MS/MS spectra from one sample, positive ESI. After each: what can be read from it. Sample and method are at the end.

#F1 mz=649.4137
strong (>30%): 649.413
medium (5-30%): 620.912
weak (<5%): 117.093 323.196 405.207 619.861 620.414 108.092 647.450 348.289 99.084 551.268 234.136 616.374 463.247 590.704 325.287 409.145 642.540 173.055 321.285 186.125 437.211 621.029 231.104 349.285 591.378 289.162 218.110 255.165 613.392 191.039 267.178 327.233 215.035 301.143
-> Mass differences fit 2 H2O to 613.392. Small ions: 173.055 C6H9N2O4+. It comes off at 7.7 min.

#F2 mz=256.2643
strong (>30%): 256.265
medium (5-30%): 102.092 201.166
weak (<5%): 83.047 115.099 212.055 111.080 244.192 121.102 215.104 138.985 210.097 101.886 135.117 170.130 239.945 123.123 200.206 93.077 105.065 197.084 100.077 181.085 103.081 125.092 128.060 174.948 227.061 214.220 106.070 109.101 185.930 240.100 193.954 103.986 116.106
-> Small ions: 102.092 C5H12NO+, 100.077 C5H10NO+. It comes off at 7.8 min.

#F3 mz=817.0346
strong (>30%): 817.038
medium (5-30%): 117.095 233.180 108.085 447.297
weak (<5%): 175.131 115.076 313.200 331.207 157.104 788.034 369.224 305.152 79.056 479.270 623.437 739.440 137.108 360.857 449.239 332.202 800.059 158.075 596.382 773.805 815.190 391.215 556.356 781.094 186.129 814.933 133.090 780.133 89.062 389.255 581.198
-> Small ions: 137.108 C8H13N2+. It comes off at 8.6 min.

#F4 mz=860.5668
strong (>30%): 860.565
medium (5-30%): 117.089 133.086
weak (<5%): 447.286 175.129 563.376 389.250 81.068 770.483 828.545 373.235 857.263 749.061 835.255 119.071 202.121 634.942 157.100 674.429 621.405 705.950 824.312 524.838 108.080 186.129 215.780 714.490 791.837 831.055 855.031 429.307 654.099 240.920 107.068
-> Mass differences fit CH4O to 828.545. Small ions: 119.071 C5H11O3+, 108.080 C7H10N+. It comes off at 8.9 min.

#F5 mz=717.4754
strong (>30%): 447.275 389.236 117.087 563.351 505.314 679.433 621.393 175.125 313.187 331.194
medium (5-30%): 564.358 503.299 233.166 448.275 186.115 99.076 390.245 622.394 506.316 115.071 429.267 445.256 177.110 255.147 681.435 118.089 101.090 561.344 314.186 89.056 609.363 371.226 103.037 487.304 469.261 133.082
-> Ion formula probably C36H70NaO12+. The call may need more than this one scan. Some main peaks are unassigned, so the spectrum may be mixed. It comes off at 9.1 min.

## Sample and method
Source: Mus musculus
Instrument: maXis
Time: day after treatment: d15
Material: feces
Method: C18 reverse phase, positive ESI LC-MS/MS
Treatment: drinking water only (control)
Treatment stage: Post-treatment
